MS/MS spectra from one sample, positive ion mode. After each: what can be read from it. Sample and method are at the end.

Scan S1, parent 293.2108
54.009	100.0
68.012	14.9
130.159	10.3
193.159	15.3 C13H21O+ loss of C5H8O2
275.202	8.5 C18H27O2+ loss of H2O
277.216	4.8
293.212	14.5 C18H29O3+ precursor
The ion is C18H29O3+. A better scan would help confirm this.

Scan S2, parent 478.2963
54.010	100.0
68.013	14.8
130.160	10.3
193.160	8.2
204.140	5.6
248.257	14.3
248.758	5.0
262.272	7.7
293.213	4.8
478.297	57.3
Low-mass fragments fit 130.160 C8H20N+, 68.013 C3H2NO+. Formula: undetermined. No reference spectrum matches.

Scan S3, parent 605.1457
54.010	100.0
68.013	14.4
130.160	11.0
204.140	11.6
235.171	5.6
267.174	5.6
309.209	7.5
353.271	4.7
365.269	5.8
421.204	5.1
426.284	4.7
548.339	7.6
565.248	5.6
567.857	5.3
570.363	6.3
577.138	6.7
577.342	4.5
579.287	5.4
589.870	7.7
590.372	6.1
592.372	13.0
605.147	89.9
Low-mass fragments fit 130.160 C8H20N+, 68.013 C3H2NO+. Formula: undetermined. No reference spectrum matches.

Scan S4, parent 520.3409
54.009	72.4
68.012	10.4
130.159	6.7 C8H20N+
204.139	3.9 C13H18NO+
210.074	3.8
277.216	3.9 C18H29O2+
279.233	14.1 C18H31O2+
293.210	5.2
309.207	8.7 C18H29O4+
319.225	4.9
353.269	13.2 C21H37O4+ loss of C5H14NO3P
365.267	4.9
478.293	13.1 C23H45NO7P+ loss of C3H6
479.296	3.5
495.500	4.7
520.341	100.0 C26H51NO7P+ precursor
Likely formula C26H50NO7P ([M+H]+, ion C26H51NO7P+). Likely class: Glycerophospholipids. A better scan would help confirm this.

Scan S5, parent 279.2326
54.009	67.5
68.012	10.0
130.159	6.6
210.074	3.1
247.207	29.1 C17H27O+ loss of CH4O
248.210	5.5
253.216	4.8 C16H29O2+ loss of C2H2
277.215	3.4
279.233	100.0 C18H31O2+ precursor
Ion formula probably C18H31O2+.

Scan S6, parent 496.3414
54.009	77.1
68.012	11.8
130.159	8.6 C8H20N+
277.217	30.1
278.220	5.9
279.232	7.7
293.210	4.6
295.228	19.5
296.231	4.0
299.184	4.3
317.210	21.9
318.213	4.5
342.338	4.2 C21H44NO2+ loss of C3H7O5P
353.248	5.9
365.137	4.2
365.269	11.5 C22H37O4+ loss of C2H14NO3P
383.259	4.1
405.261	4.1
454.293	6.4 C21H45NO7P+ loss of C3H6
496.342	100.0 C24H51NO7P+ precursor
The ion is C24H51NO7P+. Likely class: Glycerophospholipids. A better scan would help confirm this.

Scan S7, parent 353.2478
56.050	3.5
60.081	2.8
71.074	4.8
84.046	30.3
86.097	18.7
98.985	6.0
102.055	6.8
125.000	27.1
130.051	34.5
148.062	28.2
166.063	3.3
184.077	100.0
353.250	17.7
Low-mass fragments fit 130.051 C5H8NO3+, 102.055 C4H8NO2+, 86.097 C5H12N+. Formula: undetermined. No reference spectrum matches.

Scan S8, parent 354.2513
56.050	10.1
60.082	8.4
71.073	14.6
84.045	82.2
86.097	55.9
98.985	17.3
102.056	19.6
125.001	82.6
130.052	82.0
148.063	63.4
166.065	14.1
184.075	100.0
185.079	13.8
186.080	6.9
Low-mass fragments fit 102.056 C4H8NO2+, 86.097 C5H12N+, 84.045 C4H6NO+, 56.050 C3H6N+. Formula: undetermined. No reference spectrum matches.

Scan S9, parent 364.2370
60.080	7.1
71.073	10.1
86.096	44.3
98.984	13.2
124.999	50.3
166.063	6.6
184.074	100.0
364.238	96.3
Low-mass fragments fit 86.096 C5H12N+, 60.080 C3H10N+. Formula: undetermined. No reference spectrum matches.

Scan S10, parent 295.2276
55.055	29.0 C4H7+
57.034	9.5 C3H5O+
67.055	43.3 C5H7+
69.071	8.9 C5H9+
77.039	18.9 C6H5+
79.055	38.1 C6H7+
81.071	40.4 C6H9+
91.055	25.7 C7H7+
93.071	33.3 C7H9+
95.086	25.3 C7H11+
105.071	14.2 C8H9+ loss of C10H22O3
107.086	23.5 C8H11+ loss of C10H20O3
109.102	24.1 C8H13+ loss of C10H18O3
119.087	17.5
121.102	27.5 C9H13+ loss of C9H18O3
133.101	17.1 C10H13+ loss of C8H18O3
135.118	30.4
147.120	9.1
149.135	11.7
151.113	10.4 C10H15O+ loss of C8H16O2
161.134	11.2
171.113	8.6
179.145	45.5
259.211	10.3
277.221	100.0
The ion is C18H31O3+. Likely class: Fatty Acyls.

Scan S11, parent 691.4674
86.096	2.1 C5H12N+
125.000	3.2 C2H6O4P+
184.074	33.1 C5H15NO4P+
691.468	100.0 C35H68N2O9P+ precursor
Ion formula probably C35H68N2O9P+. Likely class: Glycerophospholipids.
Chance of each structure for C35H68N2O9P [M]+: C=C(C)C(=O)NCCCCCCCCCCC(=O)OC(COC(=O)CCCCCCCCCCC)COP(=O)(O)OCC[N+](C)(C)C 0.13; not listed 0.87

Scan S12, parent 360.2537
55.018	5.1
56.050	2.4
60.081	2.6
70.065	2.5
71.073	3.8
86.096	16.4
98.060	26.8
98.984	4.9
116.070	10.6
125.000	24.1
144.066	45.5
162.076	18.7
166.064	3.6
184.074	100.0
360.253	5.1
Low-mass fragments fit 144.066 C6H10NO3+, 86.096 C5H12N+, 55.018 C3H3O+. Formula: undetermined. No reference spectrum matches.

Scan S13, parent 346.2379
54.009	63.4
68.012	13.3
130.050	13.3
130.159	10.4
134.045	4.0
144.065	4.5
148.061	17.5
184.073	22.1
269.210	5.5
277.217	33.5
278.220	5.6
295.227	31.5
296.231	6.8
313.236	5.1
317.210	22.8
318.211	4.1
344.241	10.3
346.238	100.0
Low-mass fragments fit 130.159 C8H20N+, 130.050 C5H8NO3+. Formula: undetermined. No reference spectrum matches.

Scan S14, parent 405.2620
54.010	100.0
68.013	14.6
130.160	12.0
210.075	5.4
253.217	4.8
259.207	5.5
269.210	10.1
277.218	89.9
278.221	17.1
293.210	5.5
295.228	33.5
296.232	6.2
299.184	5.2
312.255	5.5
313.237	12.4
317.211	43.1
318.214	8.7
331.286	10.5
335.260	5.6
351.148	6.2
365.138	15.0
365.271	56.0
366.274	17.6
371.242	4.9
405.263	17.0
Low-mass fragments fit 130.160 C8H20N+, 68.013 C3H2NO+. Formula: undetermined. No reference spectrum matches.

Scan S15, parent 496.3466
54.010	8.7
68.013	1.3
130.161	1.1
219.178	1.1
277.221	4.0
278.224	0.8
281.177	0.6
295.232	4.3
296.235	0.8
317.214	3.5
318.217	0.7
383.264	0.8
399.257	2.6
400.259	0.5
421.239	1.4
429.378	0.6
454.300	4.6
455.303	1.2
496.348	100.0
Neutral losses: C3H6 to 454.300. Low-mass fragments fit 68.013 C3H2NO+. Formula: undetermined. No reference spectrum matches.
